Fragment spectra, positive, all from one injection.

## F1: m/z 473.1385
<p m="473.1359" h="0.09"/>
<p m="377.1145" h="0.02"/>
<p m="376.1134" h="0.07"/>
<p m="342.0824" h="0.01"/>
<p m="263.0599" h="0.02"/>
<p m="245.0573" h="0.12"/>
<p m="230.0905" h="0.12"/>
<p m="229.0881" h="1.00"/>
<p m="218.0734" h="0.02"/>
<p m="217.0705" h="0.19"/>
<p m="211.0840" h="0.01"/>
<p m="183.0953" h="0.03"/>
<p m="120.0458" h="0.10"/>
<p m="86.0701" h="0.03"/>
Ranked ion formulas (unconfirmed): C23H25N2O7S+ (95% of fragment height). Eluted at 2.7 min.

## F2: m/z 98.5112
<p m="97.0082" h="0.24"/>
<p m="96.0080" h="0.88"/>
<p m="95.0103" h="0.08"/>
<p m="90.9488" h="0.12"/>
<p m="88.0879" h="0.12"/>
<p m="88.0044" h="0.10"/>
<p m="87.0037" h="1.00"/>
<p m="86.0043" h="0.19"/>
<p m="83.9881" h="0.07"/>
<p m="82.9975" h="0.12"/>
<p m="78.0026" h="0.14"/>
Unknown. Eluted at 11.5 min.

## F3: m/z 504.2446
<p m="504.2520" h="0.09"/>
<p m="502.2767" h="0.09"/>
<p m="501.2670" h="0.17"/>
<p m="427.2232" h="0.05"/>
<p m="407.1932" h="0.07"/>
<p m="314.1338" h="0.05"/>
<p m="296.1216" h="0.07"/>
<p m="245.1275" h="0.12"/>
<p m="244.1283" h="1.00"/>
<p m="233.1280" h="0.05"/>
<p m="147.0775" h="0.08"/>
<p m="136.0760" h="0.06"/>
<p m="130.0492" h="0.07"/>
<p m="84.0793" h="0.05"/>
Ion C24H34N5O7+, likely [M+H]+ of C24H33N5O7; structure open. This scan alone may not settle the call. Eluted at 1.3 min.
Assigned peaks: m/z 84.0793 C5H10N+; m/z 130.0492 C5H8NO3+; m/z 136.0760 C8H10NO+; m/z 147.0775 C5H11N2O3+; m/z 233.1280 C13H17N2O2+; m/z 244.1283 C10H18N3O4+; m/z 245.1275 C14H17N2O2+; m/z 314.1338 C13H20N3O6+ loss of C11H14N2O; m/z 407.1932 C19H27N4O6+ loss of C5H7NO
Structure candidates for C24H33N5O7 [M+H]+, most likely first: 17% NC(=O)CCC(NC(=O)C1CCCN1C(=O)C(Cc1ccc(O)cc1)NC(=O)C1CCCN1)C(=O)O (in silico); 83% something else

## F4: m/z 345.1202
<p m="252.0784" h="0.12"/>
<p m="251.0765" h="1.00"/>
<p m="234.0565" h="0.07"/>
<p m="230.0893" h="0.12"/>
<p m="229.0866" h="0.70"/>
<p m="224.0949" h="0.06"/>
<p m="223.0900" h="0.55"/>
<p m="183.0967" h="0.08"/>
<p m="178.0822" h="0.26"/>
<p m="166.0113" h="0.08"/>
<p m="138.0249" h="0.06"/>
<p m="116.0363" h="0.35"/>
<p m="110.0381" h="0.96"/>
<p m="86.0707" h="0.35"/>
Ranked ion formulas (unconfirmed): C11H22N4NaO5S+ (100% of fragment height). Eluted at 2.7 min.

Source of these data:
Organism listed for the study: Escherichia coli
MS platform: maXis 4G
Medium: tryptic soy broth
Material: culture supernatant
Extract: solid-phase extraction, methanol eluate
Dataset: AMG Bloom Attack
Keywords: bacteria, cultures, bloom
